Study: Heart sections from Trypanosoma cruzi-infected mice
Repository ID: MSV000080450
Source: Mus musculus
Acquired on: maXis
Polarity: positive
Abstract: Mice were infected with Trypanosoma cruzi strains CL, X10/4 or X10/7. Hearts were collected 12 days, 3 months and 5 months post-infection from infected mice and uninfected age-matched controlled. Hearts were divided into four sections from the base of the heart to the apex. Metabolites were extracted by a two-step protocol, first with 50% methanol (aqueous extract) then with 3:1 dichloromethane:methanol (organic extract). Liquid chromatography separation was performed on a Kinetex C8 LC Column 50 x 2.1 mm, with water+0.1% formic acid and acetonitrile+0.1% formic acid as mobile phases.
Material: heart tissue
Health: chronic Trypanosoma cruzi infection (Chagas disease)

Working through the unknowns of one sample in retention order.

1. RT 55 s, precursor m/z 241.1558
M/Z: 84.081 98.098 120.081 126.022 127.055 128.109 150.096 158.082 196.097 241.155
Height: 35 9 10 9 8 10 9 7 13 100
label: [C5H10N+] [C6H12N+] [C8H10N+] - [C10H7+] - - [C7H12NO3+ (C5H9N lost)] [C10H14NO3+ (C2H7N lost)] [C12H21N2O3+ precursor]
What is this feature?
Ion C12H21N2O3+, likely [M+H]+ of C12H20N2O3; structure open. This scan alone may not settle the call.

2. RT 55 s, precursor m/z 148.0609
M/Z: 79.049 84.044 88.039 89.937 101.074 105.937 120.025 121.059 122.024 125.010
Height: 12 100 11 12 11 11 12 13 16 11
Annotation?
Ion C5H10NO4+, likely [M+H]+ of C5H9NO4; structure open.

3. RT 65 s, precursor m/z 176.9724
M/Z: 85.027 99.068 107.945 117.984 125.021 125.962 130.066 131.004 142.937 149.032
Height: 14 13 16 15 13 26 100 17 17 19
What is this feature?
No confident formula. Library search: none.

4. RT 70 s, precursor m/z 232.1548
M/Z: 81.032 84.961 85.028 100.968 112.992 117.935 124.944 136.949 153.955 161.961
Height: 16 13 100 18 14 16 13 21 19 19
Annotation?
Tentative composition C11H22NO4+. Some main peaks are unassigned, so the spectrum may be mixed.

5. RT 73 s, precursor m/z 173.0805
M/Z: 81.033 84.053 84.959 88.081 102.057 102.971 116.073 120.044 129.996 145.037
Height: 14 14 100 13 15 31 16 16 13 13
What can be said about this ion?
Likely inorganic or metal-containing ion. This scan alone may not settle the call.

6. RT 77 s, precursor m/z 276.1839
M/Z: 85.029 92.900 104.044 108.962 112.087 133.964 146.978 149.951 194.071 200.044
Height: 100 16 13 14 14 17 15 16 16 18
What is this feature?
No confident formula. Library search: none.

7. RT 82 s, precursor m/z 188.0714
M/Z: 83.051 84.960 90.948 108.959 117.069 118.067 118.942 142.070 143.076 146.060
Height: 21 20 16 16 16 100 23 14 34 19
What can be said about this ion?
Composition C11H10NO2+; not identified further.

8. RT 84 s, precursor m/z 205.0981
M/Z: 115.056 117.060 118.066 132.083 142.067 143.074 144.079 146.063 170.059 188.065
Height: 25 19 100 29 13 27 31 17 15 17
label: [C9H7+ (C2H6N2O2 lost)] - [C8H8N+ (C3H5NO2 lost)] [C9H10N+ (C2H3NO2 lost)] [C10H8N+ (CH5NO2 lost)] - - - - -
Best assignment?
Tentatively Tryptophan, NC(Cc1c[nH]c2ccccc12)C(=O)O (C11H12N2O2, [M+H]+). This scan alone may not settle the call.
Ranked candidates for C11H12N2O2 [M+H]+: Tryptophan, NC(Cc1c[nH]c2ccccc12)C(=O)O, p=55% | not listed, p=45%

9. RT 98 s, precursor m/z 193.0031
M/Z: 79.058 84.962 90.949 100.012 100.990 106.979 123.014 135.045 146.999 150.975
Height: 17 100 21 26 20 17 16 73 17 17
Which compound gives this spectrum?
Losses from the precursor: CH2O2 to 146.999. No confident formula. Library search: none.

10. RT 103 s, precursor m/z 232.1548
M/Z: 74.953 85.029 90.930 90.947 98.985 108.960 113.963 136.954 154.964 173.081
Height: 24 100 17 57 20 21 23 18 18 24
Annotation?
Tentative composition C11H22NO4+. Some main peaks are unassigned, so the spectrum may be mixed.

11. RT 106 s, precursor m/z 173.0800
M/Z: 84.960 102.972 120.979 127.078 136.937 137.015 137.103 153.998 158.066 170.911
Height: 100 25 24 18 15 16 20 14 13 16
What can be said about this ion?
Likely inorganic or metal-containing ion. This scan alone may not settle the call.

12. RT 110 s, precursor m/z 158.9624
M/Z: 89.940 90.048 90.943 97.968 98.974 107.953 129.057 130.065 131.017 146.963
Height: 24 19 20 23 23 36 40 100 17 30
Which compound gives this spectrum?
Likely inorganic or metal-containing ion. This scan alone may not settle the call.

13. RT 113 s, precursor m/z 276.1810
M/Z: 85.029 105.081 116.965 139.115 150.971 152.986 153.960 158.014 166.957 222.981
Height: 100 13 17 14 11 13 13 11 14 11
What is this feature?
Tentative composition C13H26NO5+. This scan alone may not settle the call. Some main peaks are unassigned, so the spectrum may be mixed.

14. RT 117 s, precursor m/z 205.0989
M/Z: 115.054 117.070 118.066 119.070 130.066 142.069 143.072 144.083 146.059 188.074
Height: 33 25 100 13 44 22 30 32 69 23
label: [C9H7+ (C2H6N2O2 lost)] [C9H9+ (C2H4N2O2 lost)] [C8H8N+ (C3H5NO2 lost)] - [C9H8N+ indolylmethyl (quinolinium)] - - - [C9H8NO+ (C2H5NO lost)] -
What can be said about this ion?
[M+H]+ of C11H12N2O2, probably Tryptophan, NC(Cc1c[nH]c2ccccc12)C(=O)O. Class: Indoles and derivatives.
Ranked candidates for C11H12N2O2 [M+H]+: Tryptophan, NC(Cc1c[nH]c2ccccc12)C(=O)O, p=80% | not listed, p=20%

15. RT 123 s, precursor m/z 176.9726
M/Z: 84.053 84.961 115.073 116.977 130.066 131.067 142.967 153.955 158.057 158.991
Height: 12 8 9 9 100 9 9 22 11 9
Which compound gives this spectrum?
No confident formula. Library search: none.

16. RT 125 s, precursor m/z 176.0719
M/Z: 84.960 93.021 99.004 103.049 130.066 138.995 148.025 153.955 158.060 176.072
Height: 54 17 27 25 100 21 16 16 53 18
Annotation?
Ion C10H10NO2+, likely [M+H]+ of C10H9NO2; structure open. Some main peaks are unassigned, so the spectrum may be mixed.

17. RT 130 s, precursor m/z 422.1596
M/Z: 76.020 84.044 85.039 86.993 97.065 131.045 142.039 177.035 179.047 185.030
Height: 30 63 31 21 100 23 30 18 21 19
label: [C2H6NS+] [C4H6NO+] [C3H5N2O+] - [C6H9O+] [C4H7N2O3+] - - [C5H11N2O3S+] [C4H9O8+]
What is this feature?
Tentative composition C16H28N3O8S+. This scan alone may not settle the call.

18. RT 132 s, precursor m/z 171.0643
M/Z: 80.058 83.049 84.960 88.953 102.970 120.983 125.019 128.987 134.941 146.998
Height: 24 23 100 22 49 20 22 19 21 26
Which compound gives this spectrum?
No confident formula. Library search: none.

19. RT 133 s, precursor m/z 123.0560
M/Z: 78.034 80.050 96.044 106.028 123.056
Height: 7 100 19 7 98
label: [C5H4N+ (CH3NO lost)] [C5H6N+ (HNCO lost)] [C5H6NO+ (HCN lost)] [C6H4NO+ (NH3 lost)] [C6H7N2O+ precursor]
Which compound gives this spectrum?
[M+H]+ of C6H6N2O, probably Nicotinamide, NC(=O)c1cccnc1. Class: Pyridines and derivatives.
Ranked candidates for C6H6N2O [M+H]+: Nicotinamide, NC(=O)c1cccnc1, p=90% | not listed, p=10%

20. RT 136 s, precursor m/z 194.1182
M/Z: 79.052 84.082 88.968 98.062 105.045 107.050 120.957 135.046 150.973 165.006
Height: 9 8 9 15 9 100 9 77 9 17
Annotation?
Composition C11H16NO2+; not identified further. Some main peaks are unassigned, so the spectrum may be mixed.

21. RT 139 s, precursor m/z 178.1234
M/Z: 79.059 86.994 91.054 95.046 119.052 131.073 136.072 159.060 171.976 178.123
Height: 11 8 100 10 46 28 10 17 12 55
label: - - [C7H7+ (C4H9NO lost)] - - - - - - [C11H16NO+ precursor]
What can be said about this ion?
Ion C11H16NO+, likely [M+H]+ of C11H15NO; structure open.

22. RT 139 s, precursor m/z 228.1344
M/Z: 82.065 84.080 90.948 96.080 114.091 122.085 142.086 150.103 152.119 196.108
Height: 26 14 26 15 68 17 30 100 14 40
label: [C5H8N+] [C5H10N+] - [C6H10N+] [C6H12NO+] - [C7H12NO2+ (C3H6N2O lost)] [C8H12N3+ (C2H6O3 lost)] [C8H14N3+ (C2H4O3 lost)] [C9H14N3O2+ (CH4O lost)]
What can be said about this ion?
Tentative composition C10H18N3O3+. This scan alone may not settle the call.

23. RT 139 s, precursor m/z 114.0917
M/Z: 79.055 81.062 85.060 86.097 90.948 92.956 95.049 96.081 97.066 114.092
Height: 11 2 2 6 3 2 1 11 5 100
label: [C6H7+ (H2O + NH3 lost)] - - [C5H12N+ (CO lost)] - - - [C6H10N+ (H2O lost)] [C6H9O+ (NH3 lost)] [C6H12NO+ precursor]
Identity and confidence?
Tentatively Caprolactam, OC1=NCCCCC1 (C6H11NO, [M+H]+). This scan alone may not settle the call.
Ranked candidates for C6H11NO [M+H]+: Caprolactam, OC1=NCCCCC1, p=63% | Cyclohexanone oxime, ON=C1CCCCC1, p=3% | not listed, p=34%

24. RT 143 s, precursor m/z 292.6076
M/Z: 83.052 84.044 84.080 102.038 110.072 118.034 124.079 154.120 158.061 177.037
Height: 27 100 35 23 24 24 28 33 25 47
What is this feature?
Fragments with one fitting formula: 84.080 C5H10N+. No confident formula. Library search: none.

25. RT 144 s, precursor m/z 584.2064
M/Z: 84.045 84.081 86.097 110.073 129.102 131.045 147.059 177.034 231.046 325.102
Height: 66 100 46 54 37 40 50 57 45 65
label: [C4H6NO+] [C5H10N+] [C5H12N+] - [C6H13N2O+] [C4H7N2O3+] [C5H11N2OS+] - - -
What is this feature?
Ion C21H38N5O10S2+, likely [M+H]+ of C21H37N5O10S2; structure open. This scan alone may not settle the call.
Ranked candidates for C21H37N5O10S2 [M+H]+: CC(C)(CO)C(O)C(=O)NCCC(=O)NCCSSCC(NC(=O)CCC(N)C(=O)O)C(=O)NCC(=O)O (in silico), p=19% | not listed, p=81%

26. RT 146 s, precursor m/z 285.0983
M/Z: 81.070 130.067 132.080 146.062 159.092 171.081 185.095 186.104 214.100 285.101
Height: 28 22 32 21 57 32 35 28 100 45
label: [C6H9+] [C9H8N+] [C9H10N+] [C9H8NO+] [C10H11N2+] [C12H11O+] - [C11H12N3+ (C3HNO3 lost)] [C12H12N3O+ (C2HNO2 lost)] [C14H13N4O3+ precursor]
Annotation?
Tentative composition C14H13N4O3+.
Ranked candidates for C14H12N4O3 [M+H]+: Nc1ccc(-c2ccc(C=NN3CC(=O)NC3=O)o2)cc1, p=22% | Cc1ccc(-c2cnc(C=NN3CC(=O)NC3=O)o2)cc1, p=4% | not listed, p=74%

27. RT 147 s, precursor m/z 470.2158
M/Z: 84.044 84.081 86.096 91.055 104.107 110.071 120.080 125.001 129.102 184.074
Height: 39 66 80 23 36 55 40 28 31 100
label: [C4H6NO+] [C5H10N+] [C5H12N+] [C7H7+] [C5H14NO+] - [C8H10N+] [C2H6O4P+] - [C5H15NO4P+]
Identity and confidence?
Tentatively the lipid PC 11:1;O2 (C19H36NO10P, [M+H]+).

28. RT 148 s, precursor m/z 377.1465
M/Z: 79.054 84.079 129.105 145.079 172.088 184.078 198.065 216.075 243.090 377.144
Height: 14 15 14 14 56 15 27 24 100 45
label: [C6H7+] - - - [C10H10N3+] - [C11H8N3O+] - - [C17H21N4O6+ precursor]
Best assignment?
Tentatively Riboflavin, Cc1cc2nc3c(=O)[nH]c(=O)nc-3n(CC(O)C(O)C(O)CO)c2cc1C (C17H20N4O6, [M+H]+). Class: Pteridines and derivatives.
Ranked candidates for C17H20N4O6 [M+H]+: Riboflavin, Cc1cc2nc3c(=O)[nH]c(=O)nc-3n(CC(O)C(O)C(O)CO)c2cc1C, p=56% | Cc1ccc2c(nc3c(=O)[nH]c(=O)nc-3n2CC(O)C(O)C(O)CO)c1C, p=17% | Cc1cc2nc3[nH]c(=O)n(CC(O)C(O)C(O)CO)c(=O)c3nc2cc1C, p=5% | not listed, p=22%

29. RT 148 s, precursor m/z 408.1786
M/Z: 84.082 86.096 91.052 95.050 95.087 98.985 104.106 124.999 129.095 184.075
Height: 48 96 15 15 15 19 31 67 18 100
label: [C5H10N+] [C5H12N+] - [C6H7O+] [C7H11+] [H4O4P+] [C5H14NO+] [C2H6O4P+] - -
Best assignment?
Tentative composition C17H31NO8P+.

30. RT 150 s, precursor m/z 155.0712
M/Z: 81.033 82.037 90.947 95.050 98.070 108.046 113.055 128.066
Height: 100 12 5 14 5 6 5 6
label: [C5H5O+ (C3H6O2 lost)] - - [C6H7O+ (C2H4O2 lost)] - - - -
Identity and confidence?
Ion C8H11O3+, likely [M+H]+ of C8H10O3; structure open. This scan alone may not settle the call.
Ranked candidates for C8H10O3 [M+H]+: methyl 3-(furan-2-yl)propanoate, COC(=O)CCc1ccco1, p=5% | methyl 3-(furan-3-yl)propanoate, COC(=O)CCc1ccoc1, p=5% | not listed, p=90%

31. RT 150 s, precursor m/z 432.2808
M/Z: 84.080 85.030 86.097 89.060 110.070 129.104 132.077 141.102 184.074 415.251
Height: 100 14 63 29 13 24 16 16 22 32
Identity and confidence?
Fragments with one fitting formula: 89.060 C4H9O2+, 86.097 C5H12N+, 85.030 C4H5O2+, 84.080 C5H10N+. No confident formula. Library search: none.

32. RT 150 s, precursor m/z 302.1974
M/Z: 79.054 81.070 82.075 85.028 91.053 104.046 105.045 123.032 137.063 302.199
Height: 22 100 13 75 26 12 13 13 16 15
label: [C6H7+] [C6H9+] - [C4H5O2+] [C7H7+] - - - - [C15H28NO5+ precursor]
What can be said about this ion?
Ion C15H28NO5+, likely [M+H]+ of C15H27NO5; structure open. This scan alone may not settle the call.

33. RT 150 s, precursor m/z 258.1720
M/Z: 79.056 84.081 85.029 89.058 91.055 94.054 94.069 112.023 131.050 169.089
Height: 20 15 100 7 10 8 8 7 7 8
label: [C6H7+] [C5H10N+] [C4H5O2+] [C4H9O2+] [C7H7+] - - - [C9H7O+] -
What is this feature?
Tentative composition C13H24NO4+. This scan alone may not settle the call.

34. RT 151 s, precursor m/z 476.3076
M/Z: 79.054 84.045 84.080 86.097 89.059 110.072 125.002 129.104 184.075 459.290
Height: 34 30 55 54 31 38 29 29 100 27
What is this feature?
Fragments with one fitting formula: 129.104 C6H13N2O+, 89.059 C4H9O2+, 86.097 C5H12N+, 84.080 C5H10N+, 84.045 C4H6NO+. No confident formula. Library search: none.
